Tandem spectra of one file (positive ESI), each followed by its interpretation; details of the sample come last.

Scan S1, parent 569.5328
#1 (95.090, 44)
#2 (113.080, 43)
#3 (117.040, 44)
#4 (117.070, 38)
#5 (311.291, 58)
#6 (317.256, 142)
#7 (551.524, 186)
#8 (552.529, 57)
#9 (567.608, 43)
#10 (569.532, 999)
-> Reads as inorganic or metal-containing ion. A better scan would help confirm this. It comes off at 506 s.

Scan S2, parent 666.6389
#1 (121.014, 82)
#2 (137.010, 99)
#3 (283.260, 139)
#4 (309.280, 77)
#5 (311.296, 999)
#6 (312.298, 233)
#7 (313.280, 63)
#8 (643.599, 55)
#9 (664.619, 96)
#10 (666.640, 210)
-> Formula candidates: C42H84NO4+, score 0.70. Under C42H84NO4+: fragment formulas: 311.296 C20H39O2+, 309.280 C20H37O2+. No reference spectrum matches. It comes off at 548 s.

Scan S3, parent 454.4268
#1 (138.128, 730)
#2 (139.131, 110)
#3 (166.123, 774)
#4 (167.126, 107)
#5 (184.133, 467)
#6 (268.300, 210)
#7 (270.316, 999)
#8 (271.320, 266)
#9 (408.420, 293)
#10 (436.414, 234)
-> Tentatively 10-(octadecylamino)-10-oxodecanoic acid, CCCCCCCCCCCCCCCCCCNC(=O)CCCCCCCCC(=O)O or a related isomer (C28H55NO3, [M+H]+). Likely class: Fatty Acyls. It comes off at 555 s.
Fragment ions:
- 138.128: C9H16N+
- 166.123: C10H16NO+
- 184.133: C10H18NO2+
- 268.300: C18H38N+ (C10H18O3 lost)
- 270.316: C18H40N+ (C10H16O3 lost)
- 408.420: C27H54NO+ (CH2O2 lost)
- 436.414: C28H54NO2+ (H2O lost)
Chance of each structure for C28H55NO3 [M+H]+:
- 0.69 10-(octadecylamino)-10-oxodecanoic acid, CCCCCCCCCCCCCCCCCCNC(=O)CCCCCCCCC(=O)O
- 0.31 none of these

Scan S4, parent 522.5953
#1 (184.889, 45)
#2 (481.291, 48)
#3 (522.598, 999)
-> Best ion formula, uncertain: C36H76N+. A better scan would help confirm this. It comes off at 564 s.

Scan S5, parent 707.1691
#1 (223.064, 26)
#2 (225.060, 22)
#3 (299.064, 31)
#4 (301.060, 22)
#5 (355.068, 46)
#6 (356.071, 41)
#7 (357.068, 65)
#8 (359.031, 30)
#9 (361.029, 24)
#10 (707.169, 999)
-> Reads as siloxane background ion. A better scan would help confirm this. It comes off at 571 s.

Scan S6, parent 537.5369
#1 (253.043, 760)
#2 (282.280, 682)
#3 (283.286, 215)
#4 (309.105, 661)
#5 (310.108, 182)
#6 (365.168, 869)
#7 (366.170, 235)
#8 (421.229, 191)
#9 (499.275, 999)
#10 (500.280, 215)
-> Ion formula C34H69N2O2+; adduct and structure open. Much of the strong signal is not assigned to this ion. It comes off at 587 s.

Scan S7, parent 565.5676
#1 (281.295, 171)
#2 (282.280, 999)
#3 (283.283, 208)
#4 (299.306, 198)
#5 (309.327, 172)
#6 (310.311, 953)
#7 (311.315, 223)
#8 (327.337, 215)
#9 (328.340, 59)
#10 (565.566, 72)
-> Likely N-[2-(hexadecanoylamino)ethyl]octadecanamide, CCCCCCCCCCCCCCCCCC(=O)NCCNC(=O)CCCCCCCCCCCCCCC or a close isomer (C36H72N2O2, [M+H]+). Likely class: Fatty Acyls. It comes off at 597 s.
Fragment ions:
- 281.295: C18H37N2+
- 282.280: C18H36NO+
- 299.306: C18H39N2O+
- 309.327: C20H41N2+
- 310.311: C20H40NO+
- 327.337: C20H43N2O+
- 565.566: precursor
Chance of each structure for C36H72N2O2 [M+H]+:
- 0.73 N-[2-(hexadecanoylamino)ethyl]octadecanamide, CCCCCCCCCCCCCCCCCC(=O)NCCNC(=O)CCCCCCCCCCCCCCC
- 0.27 none of these

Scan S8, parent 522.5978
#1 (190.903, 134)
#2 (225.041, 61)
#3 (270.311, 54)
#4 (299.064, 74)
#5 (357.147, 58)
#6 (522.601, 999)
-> Best ion formula, uncertain: C36H76N+. It comes off at 606 s.

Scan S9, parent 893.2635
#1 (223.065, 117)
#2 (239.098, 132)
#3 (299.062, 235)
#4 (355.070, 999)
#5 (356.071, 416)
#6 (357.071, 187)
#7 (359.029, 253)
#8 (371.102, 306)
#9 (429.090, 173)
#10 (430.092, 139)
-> Reads as siloxane background ion. It comes off at 626 s.

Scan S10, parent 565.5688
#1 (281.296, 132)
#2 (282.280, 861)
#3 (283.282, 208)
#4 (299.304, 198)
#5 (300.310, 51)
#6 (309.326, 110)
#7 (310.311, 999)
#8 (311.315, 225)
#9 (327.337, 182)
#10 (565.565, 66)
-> Likely N-[2-(hexadecanoylamino)ethyl]octadecanamide, CCCCCCCCCCCCCCCCCC(=O)NCCNC(=O)CCCCCCCCCCCCCCC or a close isomer (C36H72N2O2, [M+H]+). Likely class: Fatty Acyls. It comes off at 630 s.
Fragment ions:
- 281.296: C18H37N2+
- 282.280: C18H36NO+
- 309.326: C20H41N2+
- 310.311: C20H40NO+
- 327.337: C20H43N2O+
- 565.565: precursor
Chance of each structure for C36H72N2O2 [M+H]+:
- 0.73 N-[2-(hexadecanoylamino)ethyl]octadecanamide, CCCCCCCCCCCCCCCCCC(=O)NCCNC(=O)CCCCCCCCCCCCCCC
- 0.27 none of these

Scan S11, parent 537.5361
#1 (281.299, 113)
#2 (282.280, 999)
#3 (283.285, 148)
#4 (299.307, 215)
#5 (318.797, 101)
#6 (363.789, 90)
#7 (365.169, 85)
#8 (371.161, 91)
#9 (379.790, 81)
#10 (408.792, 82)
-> Tentatively N-[2-(hexadecanoylamino)ethyl]hexadecanamide, CCCCCCCCCCCCCCCC(=O)NCCNC(=O)CCCCCCCCCCCCCCC or a related isomer (C34H68N2O2, [M+H]+). Likely class: Fatty Acyls. It comes off at 635 s.
Fragment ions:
- 282.280: C18H36NO+
- 299.307: C18H39N2O+
Chance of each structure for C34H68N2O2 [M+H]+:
- 0.63 N-[2-(hexadecanoylamino)ethyl]hexadecanamide, CCCCCCCCCCCCCCCC(=O)NCCNC(=O)CCCCCCCCCCCCCCC
- 0.37 none of these

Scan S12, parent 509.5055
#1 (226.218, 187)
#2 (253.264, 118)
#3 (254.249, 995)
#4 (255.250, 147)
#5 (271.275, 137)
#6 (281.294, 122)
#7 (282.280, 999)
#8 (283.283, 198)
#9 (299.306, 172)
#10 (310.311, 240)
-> Tentatively N-[2-(tetradecanoylamino)ethyl]hexadecanamide, CCCCCCCCCCCCCCCC(=O)NCCNC(=O)CCCCCCCCCCCCC or a related isomer (C32H64N2O2, [M+H]+). It comes off at 642 s.
Fragment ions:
- 226.218: C14H28NO+
- 253.264: C16H33N2+
- 254.249: C16H32NO+
- 271.275: C16H35N2O+
- 282.280: C18H36NO+
- 299.306: C18H39N2O+
- 310.311: C20H40NO+ (C12H25NO lost)
Chance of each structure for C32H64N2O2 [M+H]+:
- 0.50 N-[2-(tetradecanoylamino)ethyl]hexadecanamide, CCCCCCCCCCCCCCCC(=O)NCCNC(=O)CCCCCCCCCCCCC
- 0.50 none of these

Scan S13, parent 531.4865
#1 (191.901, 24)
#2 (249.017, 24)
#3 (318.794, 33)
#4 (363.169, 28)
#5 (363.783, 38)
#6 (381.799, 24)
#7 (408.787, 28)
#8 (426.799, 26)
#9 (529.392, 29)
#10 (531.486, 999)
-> Ion formula C32H64N2NaO2+; adduct and structure open. Another ion of the same compound would help confirm this. It comes off at 642 s.

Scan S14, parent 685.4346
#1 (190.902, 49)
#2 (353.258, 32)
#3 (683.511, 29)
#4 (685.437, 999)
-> Best ion formula, uncertain: C42H63NaO4P+. Another ion of the same compound would help confirm this. It comes off at 675 s.

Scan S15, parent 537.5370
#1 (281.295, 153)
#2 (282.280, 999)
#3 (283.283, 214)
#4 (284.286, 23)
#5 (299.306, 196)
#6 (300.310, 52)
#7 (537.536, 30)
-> Tentatively N-[2-(hexadecanoylamino)ethyl]hexadecanamide, CCCCCCCCCCCCCCCC(=O)NCCNC(=O)CCCCCCCCCCCCCCC or a related isomer (C34H68N2O2, [M+H]+). Likely class: Fatty Acyls. It comes off at 691 s.
Fragment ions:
- 281.295: C18H37N2+
- 282.280: C18H36NO+
- 299.306: C18H39N2O+
- 537.536: precursor
Chance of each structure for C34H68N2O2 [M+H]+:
- 0.68 N-[2-(hexadecanoylamino)ethyl]hexadecanamide, CCCCCCCCCCCCCCCC(=O)NCCNC(=O)CCCCCCCCCCCCCCC
- 0.32 none of these

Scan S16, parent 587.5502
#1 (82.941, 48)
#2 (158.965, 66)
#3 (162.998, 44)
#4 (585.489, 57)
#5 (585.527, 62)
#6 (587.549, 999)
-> Reads as inorganic or metal-containing ion. A better scan would help confirm this. It comes off at 698 s.

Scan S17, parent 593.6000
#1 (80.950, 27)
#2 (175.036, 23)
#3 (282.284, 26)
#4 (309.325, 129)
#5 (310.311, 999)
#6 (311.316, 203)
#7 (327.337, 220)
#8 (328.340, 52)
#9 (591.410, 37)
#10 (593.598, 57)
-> Formula candidates: C38H77N2O2+, score 0.45. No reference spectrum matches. It comes off at 720 s.

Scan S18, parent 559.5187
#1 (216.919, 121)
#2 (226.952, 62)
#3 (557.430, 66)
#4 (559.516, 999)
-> Reads as inorganic or metal-containing ion. A better scan would help confirm this. It comes off at 724 s.

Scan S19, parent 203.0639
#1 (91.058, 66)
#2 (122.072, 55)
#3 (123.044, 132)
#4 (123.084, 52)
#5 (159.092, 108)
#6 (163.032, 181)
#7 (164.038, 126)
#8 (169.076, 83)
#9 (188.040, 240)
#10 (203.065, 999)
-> Ion formula C11H11N2S+; adduct and structure open. A better scan would help confirm this. It comes off at 728 s.

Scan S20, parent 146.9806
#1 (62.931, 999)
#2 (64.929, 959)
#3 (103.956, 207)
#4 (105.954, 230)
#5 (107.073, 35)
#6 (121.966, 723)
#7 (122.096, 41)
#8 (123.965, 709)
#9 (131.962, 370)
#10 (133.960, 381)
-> Reads as inorganic or metal-containing ion. It comes off at 729 s.

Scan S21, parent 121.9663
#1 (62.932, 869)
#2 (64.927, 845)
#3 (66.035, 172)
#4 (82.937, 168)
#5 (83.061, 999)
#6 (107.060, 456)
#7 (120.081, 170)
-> Reads as inorganic or metal-containing ion. A better scan would help confirm this. It comes off at 729 s.

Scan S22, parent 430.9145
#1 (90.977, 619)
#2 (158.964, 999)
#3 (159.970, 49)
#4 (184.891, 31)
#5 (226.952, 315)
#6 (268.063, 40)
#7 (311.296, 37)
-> Probably not a sample metabolite as such: salt cluster ion, C6H6O12Na7+. It comes off at 730 s.

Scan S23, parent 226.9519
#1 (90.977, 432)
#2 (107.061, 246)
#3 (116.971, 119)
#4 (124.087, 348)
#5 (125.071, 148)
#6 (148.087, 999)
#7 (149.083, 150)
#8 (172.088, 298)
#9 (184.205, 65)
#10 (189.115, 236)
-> Reads as inorganic or metal-containing ion. A better scan would help confirm this. It comes off at 731 s.

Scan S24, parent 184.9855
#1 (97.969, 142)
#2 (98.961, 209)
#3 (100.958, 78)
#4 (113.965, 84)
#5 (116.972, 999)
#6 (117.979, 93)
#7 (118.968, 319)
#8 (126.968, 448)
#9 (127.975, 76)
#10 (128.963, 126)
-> Reads as inorganic or metal-containing ion. It comes off at 735 s.

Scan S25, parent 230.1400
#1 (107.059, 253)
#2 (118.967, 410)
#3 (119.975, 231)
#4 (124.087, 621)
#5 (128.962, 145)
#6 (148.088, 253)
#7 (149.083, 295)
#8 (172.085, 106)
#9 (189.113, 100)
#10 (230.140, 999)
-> Best ion formula, uncertain: C12H16N5+. It comes off at 736 s.

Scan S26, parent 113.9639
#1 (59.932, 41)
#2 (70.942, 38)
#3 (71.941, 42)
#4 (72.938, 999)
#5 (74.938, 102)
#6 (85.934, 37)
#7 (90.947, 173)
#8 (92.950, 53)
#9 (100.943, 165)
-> Reads as inorganic or metal-containing ion. It comes off at 737 s.

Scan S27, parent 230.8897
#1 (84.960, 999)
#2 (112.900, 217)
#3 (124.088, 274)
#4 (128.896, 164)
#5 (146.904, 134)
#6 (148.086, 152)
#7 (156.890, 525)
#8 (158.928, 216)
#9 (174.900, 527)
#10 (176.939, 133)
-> Reads as inorganic or metal-containing ion. It comes off at 741 s.

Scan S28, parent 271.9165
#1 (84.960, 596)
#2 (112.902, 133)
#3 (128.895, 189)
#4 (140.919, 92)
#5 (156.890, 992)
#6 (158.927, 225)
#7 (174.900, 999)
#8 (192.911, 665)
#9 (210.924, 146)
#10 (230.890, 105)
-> Reads as inorganic or metal-containing ion. It comes off at 741 s.

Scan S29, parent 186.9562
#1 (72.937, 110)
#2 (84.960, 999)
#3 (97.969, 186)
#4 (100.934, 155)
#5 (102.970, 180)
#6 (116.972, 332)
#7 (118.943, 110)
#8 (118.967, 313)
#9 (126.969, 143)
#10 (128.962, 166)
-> Reads as inorganic or metal-containing ion. It comes off at 743 s.

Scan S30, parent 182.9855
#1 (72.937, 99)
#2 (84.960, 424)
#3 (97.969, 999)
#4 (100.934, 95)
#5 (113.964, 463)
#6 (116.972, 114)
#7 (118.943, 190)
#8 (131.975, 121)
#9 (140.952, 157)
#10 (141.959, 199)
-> Reads as inorganic or metal-containing ion. It comes off at 744 s.

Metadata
Species: Acinonyx jubatus
Acquired on: maXis
Sample metadata: material: feces; method: C18 UHPLC, maXis Q-TOF, positive mode; extract: 50% methanol; treatment: beef-only diet
Title: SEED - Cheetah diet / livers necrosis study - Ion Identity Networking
Keywords: cheetah, liver, diet, food, fecal
